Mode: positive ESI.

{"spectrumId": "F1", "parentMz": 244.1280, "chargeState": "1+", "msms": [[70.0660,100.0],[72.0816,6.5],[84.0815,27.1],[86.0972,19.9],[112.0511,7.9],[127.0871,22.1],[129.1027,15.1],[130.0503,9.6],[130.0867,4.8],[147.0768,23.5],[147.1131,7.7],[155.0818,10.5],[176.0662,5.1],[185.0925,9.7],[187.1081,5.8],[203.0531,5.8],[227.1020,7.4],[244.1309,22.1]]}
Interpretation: Fragments with one fitting formula: 155.0818 C7H11N2O2+, 147.1131 C6H15N2O2+, 147.0768 C5H11N2O3+, 130.0503 C5H8NO3+, 129.1027 C6H13N2O+, 127.0871 C6H11N2O+, 112.0511 C4H6N3O+, 86.0972 C5H12N+, 84.0815 C5H10N+, 72.0816 C4H10N+, 70.0660 C4H8N+. Commonly read as 86.0972 (leucine or isoleucine immonium), 84.0815 (lysine or pipecolate immonium), 70.0660 (proline immonium), though other structures fit. No confident formula. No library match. Elutes at 39 s.

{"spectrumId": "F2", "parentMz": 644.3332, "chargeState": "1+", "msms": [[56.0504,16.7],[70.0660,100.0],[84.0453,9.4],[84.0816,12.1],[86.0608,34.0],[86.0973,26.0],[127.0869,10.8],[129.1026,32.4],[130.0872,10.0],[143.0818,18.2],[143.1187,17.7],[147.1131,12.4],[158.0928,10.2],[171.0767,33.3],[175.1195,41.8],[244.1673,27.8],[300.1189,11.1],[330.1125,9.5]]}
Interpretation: Fragments with one fitting formula: 171.0767 C7H11N2O3+, 158.0928 C6H12N3O2+, 147.1131 C6H15N2O2+, 143.1187 C7H15N2O+, 143.0818 C6H11N2O2+, 130.0872 C6H12NO2+, 129.1026 C6H13N2O+, 127.0869 C6H11N2O+, 86.0973 C5H12N+, 86.0608 C4H8NO+, 84.0816 C5H10N+, 84.0453 C4H6NO+, 70.0660 C4H8N+. Commonly read as 86.0973 (leucine or isoleucine immonium), 70.0660 (proline immonium), though other structures fit. No confident formula. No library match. Elutes at 71 s.

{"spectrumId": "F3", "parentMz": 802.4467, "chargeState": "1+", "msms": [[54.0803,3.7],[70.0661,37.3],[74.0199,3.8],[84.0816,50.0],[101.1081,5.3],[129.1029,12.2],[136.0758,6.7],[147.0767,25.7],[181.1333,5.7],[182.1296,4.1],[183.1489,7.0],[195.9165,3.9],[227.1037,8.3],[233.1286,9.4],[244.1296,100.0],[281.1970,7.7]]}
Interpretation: Likely CC(NC(=O)C(N)CCCCN)C(=O)NC(C(=O)N1CCCC1C(=O)NC(Cc1ccc(O)cc1)C(=O)N1CCCC1C(=O)NC(CCC(N)=O)C(=O)O)C(C)C or a close isomer (C38H59N9O10, [M+H]+). Likely class: Carboxylic acids and derivatives. Elutes at 137 s.
Structure candidates for C38H59N9O10 [M+H]+, most likely first: CC(NC(=O)C(N)CCCCN)C(=O)NC(C(=O)N1CCCC1C(=O)NC(Cc1ccc(O)cc1)C(=O)N1CCCC1C(=O)NC(CCC(N)=O)C(=O)O)C(C)C (70%); something else (30%)
Peaks: m/z 70.0661 C4H8N+; m/z 84.0816 C5H10N+; m/z 101.1081 C5H13N2+; m/z 129.1029 C6H13N2O+; m/z 136.0758 C8H10NO+; m/z 147.0767 C5H11N2O3+; m/z 181.1333 C10H17N2O+; m/z 182.1296 C9H16N3O+; m/z 183.1489 C10H19N2O+; m/z 227.1037 C10H15N2O4+; m/z 233.1286 C13H17N2O2+; m/z 244.1296 C10H18N3O4+

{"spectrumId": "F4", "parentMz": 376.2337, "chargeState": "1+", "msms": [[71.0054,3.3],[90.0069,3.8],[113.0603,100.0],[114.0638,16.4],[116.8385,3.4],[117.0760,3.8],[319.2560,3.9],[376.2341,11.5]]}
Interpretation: Ion formula probably C18H34NO7+. A better scan would help confirm this. Elutes at 539 s.
Peaks: m/z 113.0603 C6H9O2+; m/z 376.2341 precursor

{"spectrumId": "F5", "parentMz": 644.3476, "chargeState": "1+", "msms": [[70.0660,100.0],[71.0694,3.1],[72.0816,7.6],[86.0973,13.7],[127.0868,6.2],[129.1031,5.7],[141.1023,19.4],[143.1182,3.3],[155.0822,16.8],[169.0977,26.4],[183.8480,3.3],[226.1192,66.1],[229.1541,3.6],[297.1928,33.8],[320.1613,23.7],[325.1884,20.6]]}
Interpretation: Fragments with one fitting formula: 169.0977 C8H13N2O2+, 155.0822 C7H11N2O2+, 129.1031 C6H13N2O+, 127.0868 C6H11N2O+, 86.0973 C5H12N+, 72.0816 C4H10N+, 70.0660 C4H8N+. Commonly read as 70.0660 (proline immonium), though other structures fit. No confident formula. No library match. Elutes at 298 s.

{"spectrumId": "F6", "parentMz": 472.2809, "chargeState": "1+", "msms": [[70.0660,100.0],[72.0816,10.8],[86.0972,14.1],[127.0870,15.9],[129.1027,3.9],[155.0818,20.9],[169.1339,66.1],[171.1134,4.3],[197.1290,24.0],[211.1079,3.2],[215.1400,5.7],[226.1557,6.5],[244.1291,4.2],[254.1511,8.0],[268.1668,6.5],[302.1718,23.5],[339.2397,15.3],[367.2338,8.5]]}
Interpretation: Fragments with one fitting formula: 169.1339 C9H17N2O+, 155.0818 C7H11N2O2+, 127.0870 C6H11N2O+, 86.0972 C5H12N+, 72.0816 C4H10N+, 70.0660 C4H8N+. Commonly read as 70.0660 (proline immonium), though other structures fit. Formula candidates: C26H38N3O5+ (score 0.10, explains 90%). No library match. Elutes at 183 s.

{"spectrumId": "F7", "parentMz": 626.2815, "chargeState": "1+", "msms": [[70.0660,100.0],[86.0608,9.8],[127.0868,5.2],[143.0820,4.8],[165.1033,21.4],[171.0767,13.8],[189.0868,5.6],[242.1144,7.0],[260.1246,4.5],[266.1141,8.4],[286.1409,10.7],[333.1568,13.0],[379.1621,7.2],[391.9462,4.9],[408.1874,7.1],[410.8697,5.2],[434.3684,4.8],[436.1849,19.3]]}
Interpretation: [M+Na]+ of C29H41N5O9; a weak lead is beta-casochemotide-1, CC(C)C(NC(=O)C1CCCN1C(=O)C(N)Cc1ccc(O)cc1)C(=O)NC(CCC(=O)O)C(=O)N1CCCC1C(=O)O or something close to it. Likely class: Polypeptides. Another ion of the same compound would help confirm this. Elutes at 121 s.
Peaks: m/z 70.0660 C4H8N+; m/z 86.0608 C4H8NO+; m/z 127.0868 C6H11N2O+; m/z 143.0820 C6H11N2O2+; m/z 165.1033 C9H13N2O+; m/z 171.0767 C7H11N2O3+; m/z 189.0868 C7H13N2O4+; m/z 242.1144 C10H16N3O4+; m/z 260.1246 C10H18N3O5+; m/z 266.1141 C12H16N3O4+; m/z 286.1409 C12H20N3O5+; m/z 379.1621 C17H23N4O6+

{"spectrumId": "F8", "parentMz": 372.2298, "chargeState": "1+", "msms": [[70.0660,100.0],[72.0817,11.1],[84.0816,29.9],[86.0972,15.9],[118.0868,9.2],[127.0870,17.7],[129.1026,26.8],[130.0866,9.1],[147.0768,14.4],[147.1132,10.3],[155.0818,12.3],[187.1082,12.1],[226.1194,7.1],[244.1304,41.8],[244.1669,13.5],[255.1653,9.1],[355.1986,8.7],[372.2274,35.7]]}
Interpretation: Fragments with one fitting formula: 155.0818 C7H11N2O2+, 147.1132 C6H15N2O2+, 147.0768 C5H11N2O3+, 130.0866 C6H12NO2+, 129.1026 C6H13N2O+, 127.0870 C6H11N2O+, 118.0868 C5H12NO2+, 86.0972 C5H12N+, 84.0816 C5H10N+, 72.0817 C4H10N+, 70.0660 C4H8N+. Commonly read as 86.0972 (leucine or isoleucine immonium), 84.0816 (lysine or pipecolate immonium), 70.0660 (proline immonium), though other structures fit. No confident formula. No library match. Elutes at 39 s.

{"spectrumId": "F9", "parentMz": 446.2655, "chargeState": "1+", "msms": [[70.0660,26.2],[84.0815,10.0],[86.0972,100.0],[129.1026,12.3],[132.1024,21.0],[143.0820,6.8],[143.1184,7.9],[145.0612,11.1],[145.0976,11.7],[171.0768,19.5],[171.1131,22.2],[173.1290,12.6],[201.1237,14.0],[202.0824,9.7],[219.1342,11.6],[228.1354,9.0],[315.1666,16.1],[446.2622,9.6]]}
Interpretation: Formula candidates: C24H36N3O5+ (score 0.85, explains 95%). If right, neutral C24H35N3O5, [M+H]+. Under C24H36N3O5+: fragment formulas: 228.1354 C10H18N3O3+, 219.1342 C9H19N2O4+, 202.0824 C7H12N3O4+, 201.1237 C9H17N2O3+, 173.1290 C8H17N2O2+, 171.1131 C8H15N2O2+, 171.0768 C7H11N2O3+, 145.0976 C6H13N2O2+, 145.0612 C5H9N2O3+, 143.1184 C7H15N2O+, 143.0820 C6H11N2O2+, 132.1024 C6H14NO2+, 129.1026 C6H13N2O+, 86.0972 C5H12N+, 84.0815 C5H10N+, 70.0660 C4H8N+. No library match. Elutes at 183 s.

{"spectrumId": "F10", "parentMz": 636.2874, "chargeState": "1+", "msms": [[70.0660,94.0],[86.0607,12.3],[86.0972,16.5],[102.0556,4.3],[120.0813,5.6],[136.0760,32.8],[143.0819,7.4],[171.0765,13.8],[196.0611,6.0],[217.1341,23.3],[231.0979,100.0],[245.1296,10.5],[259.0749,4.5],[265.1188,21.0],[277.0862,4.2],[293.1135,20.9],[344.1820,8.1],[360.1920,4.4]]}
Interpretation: Ion C29H42N5O11+, likely [M+H]+ of C29H41N5O11; structure open. Elutes at 262 s.
Peaks: m/z 70.0660 C4H8N+; m/z 86.0607 C4H8NO+; m/z 86.0972 C5H12N+; m/z 102.0556 C4H8NO2+; m/z 120.0813 C8H10N+; m/z 136.0760 C8H10NO+; m/z 143.0819 C6H11N2O2+; m/z 171.0765 C7H11N2O3+; m/z 196.0611 C9H10NO4+; m/z 217.1341 C13H17N2O+; m/z 231.0979 C9H15N2O5+; m/z 245.1296 C14H17N2O2+; m/z 265.1188 C13H17N2O4+; m/z 277.0862 C18H13O3+; m/z 293.1135 C14H17N2O5+; m/z 344.1820 C15H26N3O6+; m/z 360.1920 C19H26N3O4+

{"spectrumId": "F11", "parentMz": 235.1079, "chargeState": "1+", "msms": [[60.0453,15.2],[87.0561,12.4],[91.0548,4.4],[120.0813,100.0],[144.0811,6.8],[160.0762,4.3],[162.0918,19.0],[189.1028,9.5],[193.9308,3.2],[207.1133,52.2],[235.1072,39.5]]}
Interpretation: [M+H]+ of C12H14N2O3; a weak lead is CYCLO(-PHE-SER), O=C1NC(Cc2ccccc2)C(=O)NC1CO or something close to it. Likely class: Carboxylic acids and derivatives. Elutes at 138 s.
Structure candidates, most likely first: CYCLO(-PHE-SER), O=C1NC(Cc2ccccc2)C(=O)NC1CO as [M+H]+ (63%); Ser-phe, NC(CO)C(=O)NC(Cc1ccccc1)C(=O)O as [M+H-H2O]+ (6%); something else (31%)
Peaks: m/z 60.0453 C2H6NO+; m/z 87.0561 C3H7N2O+; m/z 91.0548 C7H7+; m/z 120.0813 C8H10N+; m/z 144.0811 C10H10N+; m/z 160.0762 C10H10NO+; m/z 162.0918 C10H12NO+; m/z 189.1028 C11H13N2O+; m/z 207.1133 C11H15N2O2+; m/z 235.1072 precursor

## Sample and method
Organism: Akkermansia muciniphila
Mass spectrometer: Q Exactive
Method: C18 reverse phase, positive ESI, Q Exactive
Time: 0 h
Extract: methanol-water 1:1
Treatment: chemical mixture added
Strain: ATCC BAA-835
Title: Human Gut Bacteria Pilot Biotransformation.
Keywords: biotransformation, hamburger
MassIVE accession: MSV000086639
